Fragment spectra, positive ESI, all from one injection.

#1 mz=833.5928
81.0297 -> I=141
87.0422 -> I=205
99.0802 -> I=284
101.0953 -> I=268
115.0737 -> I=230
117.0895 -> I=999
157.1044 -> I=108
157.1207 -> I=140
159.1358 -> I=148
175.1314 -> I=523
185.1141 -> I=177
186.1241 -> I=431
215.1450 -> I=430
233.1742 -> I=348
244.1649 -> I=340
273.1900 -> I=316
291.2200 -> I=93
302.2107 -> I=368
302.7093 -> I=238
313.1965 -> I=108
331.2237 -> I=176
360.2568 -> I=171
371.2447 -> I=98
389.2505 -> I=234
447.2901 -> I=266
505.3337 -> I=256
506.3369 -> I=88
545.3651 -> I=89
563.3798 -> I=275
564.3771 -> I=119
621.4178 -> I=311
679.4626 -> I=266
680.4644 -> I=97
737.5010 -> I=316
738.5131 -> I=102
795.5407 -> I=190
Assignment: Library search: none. No formula scored well. By mass alone: 157.1207 C9H17O2+, 101.0953 C6H13O+, 99.0802 C6H11O+. RT 536 s.

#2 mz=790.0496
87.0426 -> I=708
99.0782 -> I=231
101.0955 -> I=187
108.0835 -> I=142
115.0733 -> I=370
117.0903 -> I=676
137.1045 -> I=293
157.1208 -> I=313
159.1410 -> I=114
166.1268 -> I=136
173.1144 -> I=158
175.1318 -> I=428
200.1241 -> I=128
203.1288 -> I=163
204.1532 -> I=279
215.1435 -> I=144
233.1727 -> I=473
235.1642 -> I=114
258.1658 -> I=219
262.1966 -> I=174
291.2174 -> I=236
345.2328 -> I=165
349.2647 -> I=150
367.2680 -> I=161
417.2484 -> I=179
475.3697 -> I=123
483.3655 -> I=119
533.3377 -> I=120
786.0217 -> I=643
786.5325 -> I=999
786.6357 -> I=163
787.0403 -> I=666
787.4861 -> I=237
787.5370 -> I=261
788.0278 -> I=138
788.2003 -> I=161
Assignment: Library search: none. No formula scored well. By mass alone: 157.1208 C9H17O2+, 117.0903 C6H13O2+, 101.0955 C6H13O+. RT 531 s.

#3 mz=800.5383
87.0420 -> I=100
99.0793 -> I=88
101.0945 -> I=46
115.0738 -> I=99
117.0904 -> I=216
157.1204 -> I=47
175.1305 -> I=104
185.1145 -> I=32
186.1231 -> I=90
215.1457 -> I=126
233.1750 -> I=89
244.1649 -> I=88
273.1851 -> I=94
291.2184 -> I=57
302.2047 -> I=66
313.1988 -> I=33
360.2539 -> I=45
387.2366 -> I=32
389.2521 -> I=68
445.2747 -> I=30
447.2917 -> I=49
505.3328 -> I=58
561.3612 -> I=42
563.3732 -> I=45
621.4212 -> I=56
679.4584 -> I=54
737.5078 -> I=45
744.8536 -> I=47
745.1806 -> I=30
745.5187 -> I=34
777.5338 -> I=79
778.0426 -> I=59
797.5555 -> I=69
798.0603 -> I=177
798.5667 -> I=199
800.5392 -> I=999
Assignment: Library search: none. No formula scored well. By mass alone: 117.0904 C6H13O2+, 99.0793 C6H11O+. RT 532 s.

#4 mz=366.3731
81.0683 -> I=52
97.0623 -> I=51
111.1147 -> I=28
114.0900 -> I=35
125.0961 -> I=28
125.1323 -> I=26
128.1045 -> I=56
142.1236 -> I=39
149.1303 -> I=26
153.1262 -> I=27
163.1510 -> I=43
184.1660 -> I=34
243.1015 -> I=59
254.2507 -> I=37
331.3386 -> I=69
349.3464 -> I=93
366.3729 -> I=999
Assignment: Ion formula probably C24H48NO+. RT 533 s.

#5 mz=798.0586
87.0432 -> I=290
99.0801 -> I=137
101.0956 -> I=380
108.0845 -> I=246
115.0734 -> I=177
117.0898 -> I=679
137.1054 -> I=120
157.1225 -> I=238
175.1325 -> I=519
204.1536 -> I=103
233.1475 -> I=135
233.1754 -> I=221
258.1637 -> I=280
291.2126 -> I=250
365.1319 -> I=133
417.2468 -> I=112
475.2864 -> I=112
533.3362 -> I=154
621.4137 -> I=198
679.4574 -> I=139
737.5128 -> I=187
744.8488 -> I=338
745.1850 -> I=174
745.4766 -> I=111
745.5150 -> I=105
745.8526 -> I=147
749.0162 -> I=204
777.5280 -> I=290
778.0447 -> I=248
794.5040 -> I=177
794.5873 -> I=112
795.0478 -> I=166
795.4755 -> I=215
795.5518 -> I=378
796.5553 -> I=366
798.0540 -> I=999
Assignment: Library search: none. No formula scored well. By mass alone: 117.0898 C6H13O2+, 101.0956 C6H13O+, 99.0801 C6H11O+, 87.0432 C4H7O2+. RT 532 s.

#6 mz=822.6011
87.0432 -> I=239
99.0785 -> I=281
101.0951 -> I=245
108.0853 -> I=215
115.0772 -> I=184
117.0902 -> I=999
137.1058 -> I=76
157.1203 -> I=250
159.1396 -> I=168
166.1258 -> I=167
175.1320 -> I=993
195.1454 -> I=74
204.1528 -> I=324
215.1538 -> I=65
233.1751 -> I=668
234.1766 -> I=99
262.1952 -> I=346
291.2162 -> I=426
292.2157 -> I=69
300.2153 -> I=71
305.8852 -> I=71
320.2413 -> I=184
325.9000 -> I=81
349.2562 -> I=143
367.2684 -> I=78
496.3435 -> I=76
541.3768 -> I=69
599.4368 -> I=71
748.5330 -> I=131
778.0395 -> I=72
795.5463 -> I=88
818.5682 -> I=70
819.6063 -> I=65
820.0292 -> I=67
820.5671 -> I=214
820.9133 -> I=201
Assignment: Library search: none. No formula scored well. By mass alone: 137.1058 C8H13N2+, 117.0902 C6H13O2+, 101.0951 C6H13O+, 87.0432 C4H7O2+. RT 536 s.

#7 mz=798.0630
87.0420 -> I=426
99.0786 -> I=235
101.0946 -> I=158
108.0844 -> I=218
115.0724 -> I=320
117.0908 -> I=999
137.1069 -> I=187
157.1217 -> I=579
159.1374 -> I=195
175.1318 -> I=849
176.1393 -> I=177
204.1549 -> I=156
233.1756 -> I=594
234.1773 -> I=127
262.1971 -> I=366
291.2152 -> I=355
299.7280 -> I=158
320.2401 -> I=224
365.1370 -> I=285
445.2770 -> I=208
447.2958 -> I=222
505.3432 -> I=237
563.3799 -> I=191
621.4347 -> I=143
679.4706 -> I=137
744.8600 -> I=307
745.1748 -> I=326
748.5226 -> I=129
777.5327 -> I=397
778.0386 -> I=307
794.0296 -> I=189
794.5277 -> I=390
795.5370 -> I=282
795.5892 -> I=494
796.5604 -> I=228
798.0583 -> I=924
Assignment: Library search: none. No formula scored well. By mass alone: 157.1217 C9H17O2+, 137.1069 C8H13N2+. RT 531 s.

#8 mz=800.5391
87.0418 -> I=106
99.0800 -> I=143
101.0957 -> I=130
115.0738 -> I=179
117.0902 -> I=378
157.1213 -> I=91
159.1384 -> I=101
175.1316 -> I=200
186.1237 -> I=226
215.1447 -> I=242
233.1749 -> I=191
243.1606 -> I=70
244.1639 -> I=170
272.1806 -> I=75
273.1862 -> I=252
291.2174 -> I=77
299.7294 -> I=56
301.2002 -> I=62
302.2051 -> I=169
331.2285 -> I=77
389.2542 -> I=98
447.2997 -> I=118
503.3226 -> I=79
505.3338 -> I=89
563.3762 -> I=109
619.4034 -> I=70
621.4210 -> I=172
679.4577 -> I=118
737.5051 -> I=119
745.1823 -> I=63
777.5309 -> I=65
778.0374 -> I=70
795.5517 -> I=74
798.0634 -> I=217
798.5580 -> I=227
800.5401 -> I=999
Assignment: Ion formula probably C43H79NO10P+. A better scan would help confirm this. RT 531 s.

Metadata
Organism: Homo sapiens
Mass spectrometer: maXis
Run details: material: feces
Project: Danone fermentation study
